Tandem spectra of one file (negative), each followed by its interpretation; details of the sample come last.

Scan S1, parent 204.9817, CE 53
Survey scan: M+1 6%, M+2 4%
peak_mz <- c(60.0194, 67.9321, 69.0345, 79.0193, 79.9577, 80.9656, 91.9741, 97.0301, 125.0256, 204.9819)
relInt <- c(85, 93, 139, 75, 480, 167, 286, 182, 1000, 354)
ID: Losses from the precursor: SO3 to 125.0256. Best ion formula, uncertain: C6H5O6S-. Estimated probability 0.80. Elutes at 157 s.
Chance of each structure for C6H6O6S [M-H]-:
3-Hydroxy-2-methyl-4-pyrone sulfate, Cc1occc(=O)c1OS(=O)(=O)O 0.30
none of these 0.70

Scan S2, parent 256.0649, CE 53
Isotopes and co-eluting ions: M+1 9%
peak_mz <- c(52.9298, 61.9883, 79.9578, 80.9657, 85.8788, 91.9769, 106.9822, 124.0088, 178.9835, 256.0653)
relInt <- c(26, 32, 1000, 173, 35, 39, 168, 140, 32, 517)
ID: Likely calcium adduct ion: CaC13H14NO2-. Estimated probability 0.59. Elutes at 157 s.

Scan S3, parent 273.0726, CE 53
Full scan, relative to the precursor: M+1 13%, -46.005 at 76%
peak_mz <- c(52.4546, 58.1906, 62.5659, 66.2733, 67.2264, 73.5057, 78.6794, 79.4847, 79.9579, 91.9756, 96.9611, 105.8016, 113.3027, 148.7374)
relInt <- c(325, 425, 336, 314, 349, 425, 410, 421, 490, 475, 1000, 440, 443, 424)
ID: Ion formula C10H13N2O7-; adduct and structure open. Another ion of the same compound would help confirm this. Some main peaks are unassigned, so the spectrum may be mixed. Elutes at 157 s.

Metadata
Organism or sample type: Rattus norvegicus
Instrument: Thermo Q Exactive Orbitrap
Material: serum
Health: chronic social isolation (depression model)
Treatment: fluoxetine
Dose: 15 mg/kg/day
Time: 3 weeks treatment
Run details: group: Chronic social isolation
Title: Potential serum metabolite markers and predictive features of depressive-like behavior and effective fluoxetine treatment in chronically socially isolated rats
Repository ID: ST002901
